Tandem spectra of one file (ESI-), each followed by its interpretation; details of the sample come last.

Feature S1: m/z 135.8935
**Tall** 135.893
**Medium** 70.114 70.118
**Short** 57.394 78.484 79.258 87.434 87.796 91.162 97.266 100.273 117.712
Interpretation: Reads as inorganic or metal-containing ion. This scan alone may not settle the call. It comes off at 1.9 min. Collision energy 21.5.

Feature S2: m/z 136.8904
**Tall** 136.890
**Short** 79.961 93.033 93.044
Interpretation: Reads as inorganic or metal-containing ion. This scan alone may not settle the call. It comes off at 1.8 min. Collision energy 21.5.

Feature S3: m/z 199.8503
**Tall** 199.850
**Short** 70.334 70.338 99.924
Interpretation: Reads as inorganic or metal-containing ion. This scan alone may not settle the call. It comes off at 1.8 min. Collision energy 21.5.

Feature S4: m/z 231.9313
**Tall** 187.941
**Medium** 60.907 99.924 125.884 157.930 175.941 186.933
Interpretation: Reads as inorganic or metal-containing ion. It comes off at 1.8 min. Collision energy 21.5.

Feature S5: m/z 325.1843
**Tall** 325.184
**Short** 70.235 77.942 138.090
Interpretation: Ion formula C18H29O3S-; adduct and structure open. This scan alone may not settle the call. It comes off at 1.9 min. Collision energy 21.5.

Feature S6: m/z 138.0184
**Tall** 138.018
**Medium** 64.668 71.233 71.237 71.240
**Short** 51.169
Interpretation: Reads as inorganic or metal-containing ion. This scan alone may not settle the call. It comes off at 1.8 min. Collision energy 21.5.

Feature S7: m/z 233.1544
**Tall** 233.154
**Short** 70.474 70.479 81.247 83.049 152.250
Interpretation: Ion formula probably C15H21O2-. Possibly formed in the source. It comes off at 1.9 min. Collision energy 21.5.

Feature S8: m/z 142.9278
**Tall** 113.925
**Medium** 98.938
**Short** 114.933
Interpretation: Reads as inorganic or metal-containing ion. This scan alone may not settle the call. It comes off at 1.8 min. Collision energy 21.5.

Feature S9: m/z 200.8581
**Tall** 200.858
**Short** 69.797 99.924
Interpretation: Reads as inorganic or metal-containing ion. This scan alone may not settle the call. It comes off at 1.8 min. Collision energy 21.5.

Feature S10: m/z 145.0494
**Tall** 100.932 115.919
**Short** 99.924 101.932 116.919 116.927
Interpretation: Reads as inorganic or metal-containing ion. The spectrum may be mixed. It comes off at 1.9 min. Collision energy 21.5.

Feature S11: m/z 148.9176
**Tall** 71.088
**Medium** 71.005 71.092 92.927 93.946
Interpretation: Reads as inorganic or metal-containing ion. This scan alone may not settle the call. It comes off at 1.9 min. Collision energy 21.5.

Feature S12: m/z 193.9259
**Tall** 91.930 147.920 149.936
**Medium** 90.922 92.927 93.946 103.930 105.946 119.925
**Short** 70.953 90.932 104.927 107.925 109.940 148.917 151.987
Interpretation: Reads as inorganic or metal-containing ion. It comes off at 1.9 min. Collision energy 21.5.

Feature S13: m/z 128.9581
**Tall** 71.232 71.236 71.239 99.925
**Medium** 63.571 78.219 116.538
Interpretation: Reads as inorganic or metal-containing ion. This scan alone may not settle the call. The spectrum may be mixed. It comes off at 1.8 min. Collision energy 21.5.

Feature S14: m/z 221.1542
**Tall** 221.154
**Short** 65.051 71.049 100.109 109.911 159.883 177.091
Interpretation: Ion formula probably C14H21O2-. This scan alone may not settle the call. It comes off at 1.8 min. Collision energy 21.5.

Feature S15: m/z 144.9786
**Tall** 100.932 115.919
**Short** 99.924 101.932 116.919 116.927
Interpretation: Reads as inorganic or metal-containing ion. The spectrum may be mixed. It comes off at 1.9 min. Collision energy 21.5.

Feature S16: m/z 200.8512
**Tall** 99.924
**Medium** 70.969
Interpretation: Reads as inorganic or metal-containing ion. The spectrum may be mixed. It comes off at 1.8 min. Collision energy 21.5.

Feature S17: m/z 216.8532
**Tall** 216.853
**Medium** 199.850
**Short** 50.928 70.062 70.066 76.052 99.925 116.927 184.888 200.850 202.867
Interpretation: Reads as inorganic or metal-containing ion. This scan alone may not settle the call. It comes off at 1.9 min. Collision energy 21.5.

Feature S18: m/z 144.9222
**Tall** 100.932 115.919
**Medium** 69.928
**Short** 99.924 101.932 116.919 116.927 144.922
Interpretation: Reads as inorganic or metal-containing ion. It comes off at 1.8 min. Collision energy 21.5.

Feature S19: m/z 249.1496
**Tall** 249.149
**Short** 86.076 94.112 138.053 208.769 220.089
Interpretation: Ion formula probably C15H21O3-. It comes off at 1.9 min. Collision energy 21.5.

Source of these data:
Sample origin: Solanum lycopersicum
Mass spectrometer: Thermo Q Exactive Plus Orbitrap
Treatment: hypoxia (48 h waterlogging)
Method: C30 reversed phase, negative mode
Strain: Moneymaker
Extract: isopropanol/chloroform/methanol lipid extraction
Material: roots
Run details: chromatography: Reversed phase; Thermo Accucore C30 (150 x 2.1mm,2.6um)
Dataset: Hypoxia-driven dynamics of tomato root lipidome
